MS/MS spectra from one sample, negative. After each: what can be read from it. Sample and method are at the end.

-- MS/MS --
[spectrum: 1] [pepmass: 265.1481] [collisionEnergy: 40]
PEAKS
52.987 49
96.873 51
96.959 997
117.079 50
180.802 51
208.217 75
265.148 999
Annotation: Ion formula probably C12H25O4S-. RT = 7.7 min

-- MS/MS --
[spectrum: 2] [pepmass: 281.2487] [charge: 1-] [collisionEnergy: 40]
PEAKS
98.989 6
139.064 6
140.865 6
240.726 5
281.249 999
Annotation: Ion formula probably C18H33O2-. RT = 7.7 min

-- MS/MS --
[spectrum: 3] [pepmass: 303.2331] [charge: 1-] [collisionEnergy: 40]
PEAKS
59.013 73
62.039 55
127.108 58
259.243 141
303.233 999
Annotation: Neutral losses: CO2 to 259.243. C20H31O2-; most likely C20H32O2 as [M-H]-. No structure assigned. RT = 7.7 min

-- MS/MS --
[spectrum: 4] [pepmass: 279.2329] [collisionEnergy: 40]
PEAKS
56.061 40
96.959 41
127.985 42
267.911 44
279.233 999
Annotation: Ion formula probably C18H31O2-. RT = 7.7 min

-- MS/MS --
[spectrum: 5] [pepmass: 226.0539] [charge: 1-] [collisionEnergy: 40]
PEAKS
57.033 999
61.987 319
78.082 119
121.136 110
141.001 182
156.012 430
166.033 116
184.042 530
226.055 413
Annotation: Neutral losses: C2H2O to 184.042, C2H4O2 to 166.033. Ion formula probably C10H12NO3S-. This spectrum alone may not be enough to confirm it. RT = 7.7 min

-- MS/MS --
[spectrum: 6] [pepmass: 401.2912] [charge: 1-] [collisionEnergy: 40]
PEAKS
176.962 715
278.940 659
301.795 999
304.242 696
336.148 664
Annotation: Ion formula probably C22H41O6-. Some main peaks are unassigned, so the spectrum may be mixed. RT = 7.7 min

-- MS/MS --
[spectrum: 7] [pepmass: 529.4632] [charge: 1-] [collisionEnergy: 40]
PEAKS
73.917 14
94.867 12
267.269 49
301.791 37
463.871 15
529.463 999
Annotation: Ion formula probably C35H61O3-. RT = 7.7 min

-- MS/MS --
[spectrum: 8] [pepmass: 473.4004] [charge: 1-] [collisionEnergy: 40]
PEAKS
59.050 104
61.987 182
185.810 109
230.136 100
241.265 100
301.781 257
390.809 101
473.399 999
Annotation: Ion formula probably C31H53O3-. This scan alone may not settle the call. RT = 7.7 min

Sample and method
MS platform: Thermo Q Exactive HF hybrid Orbitrap
Sample: run type: blank
Project: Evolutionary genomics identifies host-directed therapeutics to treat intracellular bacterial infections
